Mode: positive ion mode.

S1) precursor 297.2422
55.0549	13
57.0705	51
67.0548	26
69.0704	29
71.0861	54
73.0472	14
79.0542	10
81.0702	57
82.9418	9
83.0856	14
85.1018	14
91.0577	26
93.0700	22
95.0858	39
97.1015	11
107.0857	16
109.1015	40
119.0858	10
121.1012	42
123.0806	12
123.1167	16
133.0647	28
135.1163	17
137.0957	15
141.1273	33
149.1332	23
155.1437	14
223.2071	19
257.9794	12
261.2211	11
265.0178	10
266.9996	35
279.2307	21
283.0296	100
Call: Ion formula C18H33O3+; adduct and structure open. Retention 5.4 min.
Peak assignments: 55.0549 C4H7+ | 57.0705 C4H9+ | 67.0548 C5H7+ | 69.0704 C5H9+ | 71.0861 C5H11+ | 79.0542 C6H7+ | 81.0702 C6H9+ | 83.0856 C6H11+ | 85.1018 C6H13+ | 93.0700 C7H9+ | 95.0858 C7H11+ | 97.1015 C7H13+ | 107.0857 C8H11+ loss of C10H22O3 | 109.1015 C8H13+ loss of C10H20O3 | 119.0858 C9H11+ loss of C9H22O3 | 121.1012 C9H13+ loss of C9H20O3 | 123.0806 C8H11O+ loss of C10H22O2 | 123.1167 C9H15+ loss of C9H18O3 | 133.0647 C9H9O+ loss of C9H24O2 | 135.1163 C10H15+ loss of C8H18O3 | 137.0957 C9H13O+ loss of C9H20O2 | 141.1273 C9H17O+ loss of C9H16O2 | 149.1332 C11H17+ loss of C7H16O3 | 155.1437 C10H19O+ loss of C8H14O2 | 261.2211 C18H29O+ loss of 2 H2O

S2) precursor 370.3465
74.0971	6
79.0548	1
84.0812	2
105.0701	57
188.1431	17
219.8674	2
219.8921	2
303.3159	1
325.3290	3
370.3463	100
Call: Ion formula probably C26H44N+. Retention 5.5 min.
Peak assignments: 74.0971 C4H12N+ | 105.0701 C8H9+ | 188.1431 C13H18N+ loss of C13H26 | 370.3463 C26H44N+ precursor

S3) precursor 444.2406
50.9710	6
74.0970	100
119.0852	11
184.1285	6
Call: Ion formula probably C26H35KN3O+. Another ion of the same compound would help confirm this. Retention 5.4 min.
Peak assignments: 74.0970 C4H12N+ | 119.0852 C9H11+

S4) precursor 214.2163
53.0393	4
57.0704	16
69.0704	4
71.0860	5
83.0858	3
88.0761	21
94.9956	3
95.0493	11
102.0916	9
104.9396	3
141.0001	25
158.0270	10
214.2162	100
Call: Ion C13H28NO+, likely [M+H]+ of C13H27NO; structure open. Retention 5.5 min.
Peak assignments: 53.0393 C4H5+ loss of C9H23NO | 57.0704 C4H9+ loss of C9H19NO | 69.0704 C5H9+ loss of C8H19NO | 71.0860 C5H11+ loss of C8H17NO | 83.0858 C6H11+ loss of C7H17NO | 88.0761 C4H10NO+ loss of C9H18 | 102.0916 C5H12NO+ loss of C8H16 | 214.2162 C13H28NO+ precursor
Structure candidates for C13H27NO [M+H]+, most likely first: 0.50 Tridecanamide, CCCCCCCCCCCCC(N)=O | 0.50 not listed

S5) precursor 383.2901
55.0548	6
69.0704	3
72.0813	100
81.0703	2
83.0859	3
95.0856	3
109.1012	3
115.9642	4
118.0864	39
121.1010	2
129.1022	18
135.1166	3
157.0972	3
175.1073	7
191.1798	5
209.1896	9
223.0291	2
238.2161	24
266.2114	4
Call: Ion C21H39N2O4+, likely [M+H]+ of C21H38N2O4; structure open. Class: Carboxylic acids and derivatives. Retention 5.5 min.
Peak assignments: 55.0548 C4H7+ | 72.0813 C4H10N+ | 118.0864 C5H12NO2+ | 129.1022 C6H13N2O+ | 175.1073 C7H15N2O3+ | 191.1798 C14H23+ loss of C7H16N2O4 | 209.1896 C14H25O+ loss of C7H14N2O3 | 238.2161 C15H28NO+ loss of C6H11NO3 | 266.2114 C16H28NO2+ loss of C5H11NO2

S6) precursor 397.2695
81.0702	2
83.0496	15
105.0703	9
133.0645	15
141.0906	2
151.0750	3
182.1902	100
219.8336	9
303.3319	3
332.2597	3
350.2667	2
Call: Formula candidates: C21H37N2O5+, score 0.90. If right, neutral C21H36N2O5, [M+H]+. Under C21H37N2O5+: fragments: 182.1902 C12H24N+, 133.0645 C9H9O+, 105.0703 C8H9+, 83.0496 C5H7O+. Retention 5.5 min.

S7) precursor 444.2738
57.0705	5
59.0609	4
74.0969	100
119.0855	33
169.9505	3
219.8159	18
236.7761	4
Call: Formula candidates: C26H38NO5+, score 0.54. Under C26H38NO5+: main product ions: 119.0855 C9H11+, 74.0969 C4H12N+, 57.0705 C4H9+. Retention 5.5 min.

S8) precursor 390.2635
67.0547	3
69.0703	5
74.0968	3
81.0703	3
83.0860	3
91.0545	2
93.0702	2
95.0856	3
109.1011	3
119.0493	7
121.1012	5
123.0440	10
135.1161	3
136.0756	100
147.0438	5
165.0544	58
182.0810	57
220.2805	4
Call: Tentatively the lipid FA 14:1 amide of tyrosine (C23H35NO4, [M+H]+). Retention 5.5 min.
Peak assignments: 69.0703 C5H9+ | 119.0493 C8H7O+ | 121.1012 C9H13+ | 123.0440 C7H7O2+ | 136.0756 C8H10NO+ | 147.0438 C9H7O2+ | 165.0544 C9H9O3+ | 182.0810 C9H12NO3+

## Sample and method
Organism: Pseudomonas donghuensis
Instrument: Q Exactive HF
Study design: Non-targeted metabolomics compares Pseudomonas donghuensis SVBP6 wild type with a mutant strain, sampled at different growth phases, to find a fungistatic metabolite. Medium-only controls and blanks are included.
Strain: SVBP6
Title: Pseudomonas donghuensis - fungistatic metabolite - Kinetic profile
Keywords: Natural compounds, rhizobacteria, Membrane protein
Repository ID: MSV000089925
